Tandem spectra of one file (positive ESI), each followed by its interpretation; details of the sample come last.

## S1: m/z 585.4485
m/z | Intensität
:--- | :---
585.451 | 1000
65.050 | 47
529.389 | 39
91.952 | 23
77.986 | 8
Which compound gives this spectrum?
Composition C35H62NaO5+; not identified further. Another ion of the same compound would help confirm this. RT 635 s. Energy setting: 27.5.

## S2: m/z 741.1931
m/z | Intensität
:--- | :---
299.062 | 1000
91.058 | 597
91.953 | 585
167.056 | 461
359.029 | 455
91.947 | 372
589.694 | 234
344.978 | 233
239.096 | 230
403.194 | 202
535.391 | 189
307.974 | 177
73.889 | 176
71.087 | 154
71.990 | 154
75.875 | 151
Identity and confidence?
Reads as siloxane background ion. RT 757 s. Energy setting: 27.5.

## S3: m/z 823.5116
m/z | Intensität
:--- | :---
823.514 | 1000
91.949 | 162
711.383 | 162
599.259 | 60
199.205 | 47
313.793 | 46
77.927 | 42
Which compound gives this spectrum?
Tentative composition C48H67N6O6+. RT 634 s. Energy setting: 27.5.
Structure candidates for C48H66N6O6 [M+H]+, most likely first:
- Ethylhexyl triazone, CCCCC(CC)COC(=O)c1ccc(Nc2nc(Nc3ccc(C(=O)OCC(CC)CCCC)cc3)nc(Nc3ccc(C(=O)OCC(CC)CCCC)cc3)n2)cc1 (0.46)
- not listed (0.54)
Assigned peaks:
- 823.514 precursor
- 711.383 C40H51N6O6+ (loss of C8H16)
- 599.259 C32H35N6O6+
- 199.205 C13H27O+

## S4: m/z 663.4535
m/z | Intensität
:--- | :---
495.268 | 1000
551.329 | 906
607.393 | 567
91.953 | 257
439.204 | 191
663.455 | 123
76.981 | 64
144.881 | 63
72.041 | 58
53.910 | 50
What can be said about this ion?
[M+H]+ of C42H63O4P; probably Tris(2,4-di-tert-butylphenyl)phosphate, CC(C)(C)c1ccc(OP(=O)(Oc2ccc(C(C)(C)C)cc2C(C)(C)C)Oc2ccc(C(C)(C)C)cc2C(C)(C)C)c(C(C)(C)C)c1 or a near isomer. Class: Organic phosphoric acids and derivatives. RT 647 s. Energy setting: 27.5.
Structure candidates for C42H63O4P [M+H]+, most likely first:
- Tris(2,4-di-tert-butylphenyl)phosphate, CC(C)(C)c1ccc(OP(=O)(Oc2ccc(C(C)(C)C)cc2C(C)(C)C)Oc2ccc(C(C)(C)C)cc2C(C)(C)C)c(C(C)(C)C)c1 (0.39)
- tris(3,5-ditert-butylphenyl) phosphate, CC(C)(C)c1cc(OP(=O)(Oc2cc(C(C)(C)C)cc(C(C)(C)C)c2)Oc2cc(C(C)(C)C)cc(C(C)(C)C)c2)cc(C(C)(C)C)c1 (0.04)
- not listed (0.57)
Assigned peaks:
- 663.455 precursor
- 607.393 C38H56O4P+ (loss of C4H8)
- 551.329 C34H48O4P+ (loss of C8H16)
- 495.268 C30H40O4P+ (loss of C12H24)
- 439.204 C26H32O4P+

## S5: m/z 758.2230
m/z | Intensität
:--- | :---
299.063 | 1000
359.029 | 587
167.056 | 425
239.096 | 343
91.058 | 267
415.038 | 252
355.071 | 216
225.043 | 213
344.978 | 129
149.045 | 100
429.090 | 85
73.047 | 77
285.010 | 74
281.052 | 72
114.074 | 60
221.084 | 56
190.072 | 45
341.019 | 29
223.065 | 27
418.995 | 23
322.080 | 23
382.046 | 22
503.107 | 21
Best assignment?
Reads as siloxane background ion. RT 747 s. Energy setting: 27.5.

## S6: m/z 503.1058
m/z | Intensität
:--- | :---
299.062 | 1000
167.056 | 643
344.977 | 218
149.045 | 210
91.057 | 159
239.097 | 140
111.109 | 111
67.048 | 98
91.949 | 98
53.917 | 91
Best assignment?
Reads as siloxane background ion. RT 755 s. Energy setting: 27.5.

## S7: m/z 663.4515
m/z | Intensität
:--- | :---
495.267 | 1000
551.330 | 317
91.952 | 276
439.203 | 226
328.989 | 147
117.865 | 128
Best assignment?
[M+H]+ of C42H63O4P, probably Tris(2,4-di-tert-butylphenyl)phosphate, CC(C)(C)c1ccc(OP(=O)(Oc2ccc(C(C)(C)C)cc2C(C)(C)C)Oc2ccc(C(C)(C)C)cc2C(C)(C)C)c(C(C)(C)C)c1. RT 752 s. Energy setting: 27.5.
Structure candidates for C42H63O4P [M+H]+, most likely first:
- Tris(2,4-di-tert-butylphenyl)phosphate, CC(C)(C)c1ccc(OP(=O)(Oc2ccc(C(C)(C)C)cc2C(C)(C)C)Oc2ccc(C(C)(C)C)cc2C(C)(C)C)c(C(C)(C)C)c1 (0.76)
- tris(3,5-ditert-butylphenyl) phosphate, CC(C)(C)c1cc(OP(=O)(Oc2cc(C(C)(C)C)cc(C(C)(C)C)c2)Oc2cc(C(C)(C)C)cc(C(C)(C)C)c2)cc(C(C)(C)C)c1 (0.04)
- not listed (0.20)
Assigned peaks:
- 551.330 C34H48O4P+ (loss of C8H16)
- 495.267 C30H40O4P+ (loss of C12H24)
- 439.203 C26H32O4P+

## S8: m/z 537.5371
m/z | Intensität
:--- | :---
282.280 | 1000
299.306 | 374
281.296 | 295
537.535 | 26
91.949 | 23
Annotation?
[M+H]+ of C34H68N2O2; probably N-[2-(hexadecanoylamino)ethyl]hexadecanamide, CCCCCCCCCCCCCCCC(=O)NCCNC(=O)CCCCCCCCCCCCCCC or a near isomer. Class: Fatty Acyls. RT 678 s. Energy setting: 27.5.
Structure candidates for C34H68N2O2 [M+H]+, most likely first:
- N-[2-(hexadecanoylamino)ethyl]hexadecanamide, CCCCCCCCCCCCCCCC(=O)NCCNC(=O)CCCCCCCCCCCCCCC (0.71)
- not listed (0.29)
Assigned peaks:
- 537.535 precursor
- 299.306 C18H39N2O+
- 282.280 C18H36NO+
- 281.296 C18H37N2+

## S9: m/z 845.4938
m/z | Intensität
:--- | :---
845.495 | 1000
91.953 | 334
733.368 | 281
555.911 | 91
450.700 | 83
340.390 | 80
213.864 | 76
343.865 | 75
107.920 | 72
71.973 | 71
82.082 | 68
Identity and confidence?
Tentative composition C48H66N6NaO6+. Another ion of the same compound would help confirm this. RT 636 s. Energy setting: 27.5.

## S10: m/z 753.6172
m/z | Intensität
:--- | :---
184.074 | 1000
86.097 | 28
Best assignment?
Tentative formulas, best first: C44H85N2O5S+ (92% of fragment height). RT 710 s. Energy setting: 27.5.

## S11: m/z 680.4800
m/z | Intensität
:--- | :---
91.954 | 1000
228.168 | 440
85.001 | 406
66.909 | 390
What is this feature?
Composition C42H67NO4P+; not identified further. Another ion of the same compound would help confirm this. Some main peaks are unassigned, so the spectrum may be mixed. RT 624 s. Energy setting: 27.5.

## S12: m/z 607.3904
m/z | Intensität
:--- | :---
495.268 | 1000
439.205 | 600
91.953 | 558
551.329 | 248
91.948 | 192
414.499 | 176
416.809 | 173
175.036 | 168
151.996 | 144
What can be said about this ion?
Tentatively (2-tert-butylphenyl) bis(2,4-ditert-butylphenyl) phosphate, CC(C)(C)c1ccc(OP(=O)(Oc2ccccc2C(C)(C)C)Oc2ccc(C(C)(C)C)cc2C(C)(C)C)c(C(C)(C)C)c1 or a related isomer (C38H55O4P, [M+H]+). A better scan would help confirm this. RT 624 s. Energy setting: 27.5.
Structure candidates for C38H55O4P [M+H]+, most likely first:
- (2-tert-butylphenyl) bis(2,4-ditert-butylphenyl) phosphate, CC(C)(C)c1ccc(OP(=O)(Oc2ccccc2C(C)(C)C)Oc2ccc(C(C)(C)C)cc2C(C)(C)C)c(C(C)(C)C)c1 (0.15)
- CC(C)(C)c1ccc(OP(=O)(Oc2ccc(C(C)(C)C)cc2C(C)(C)C)Oc2ccc(C(C)(C)C)cc2C(C)(C)C)cc1 (in silico) (0.07)
- not listed (0.78)
Assigned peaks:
- 551.329 C34H48O4P+ (loss of C4H8)
- 495.268 C30H40O4P+ (loss of C8H16)
- 439.205 C26H32O4P+ (loss of C12H24)

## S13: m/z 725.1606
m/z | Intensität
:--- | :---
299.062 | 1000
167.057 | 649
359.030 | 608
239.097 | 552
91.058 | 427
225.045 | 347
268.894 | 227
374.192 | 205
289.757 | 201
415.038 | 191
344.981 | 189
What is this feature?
Reads as siloxane background ion. RT 758 s. Energy setting: 27.5.

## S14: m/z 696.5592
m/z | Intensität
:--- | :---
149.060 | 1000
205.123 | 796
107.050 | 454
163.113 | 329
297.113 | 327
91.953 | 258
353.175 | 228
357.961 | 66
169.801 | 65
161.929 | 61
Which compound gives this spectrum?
Tentative formulas, best first: C37H78NO10+ (77% of fragment height); C44H74NO5+ (77% of fragment height). RT 745 s. Energy setting: 27.5.

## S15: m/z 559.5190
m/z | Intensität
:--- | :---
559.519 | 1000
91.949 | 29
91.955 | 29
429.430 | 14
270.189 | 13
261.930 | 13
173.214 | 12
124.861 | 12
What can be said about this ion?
Tentative composition C34H68N2NaO2+. Another ion of the same compound would help confirm this. RT 676 s. Energy setting: 27.5.

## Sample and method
Instrument: Thermo Q Exactive Orbitrap
Study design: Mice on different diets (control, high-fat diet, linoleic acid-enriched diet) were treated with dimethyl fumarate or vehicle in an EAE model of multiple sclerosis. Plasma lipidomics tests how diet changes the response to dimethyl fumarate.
Run type: blank
Project: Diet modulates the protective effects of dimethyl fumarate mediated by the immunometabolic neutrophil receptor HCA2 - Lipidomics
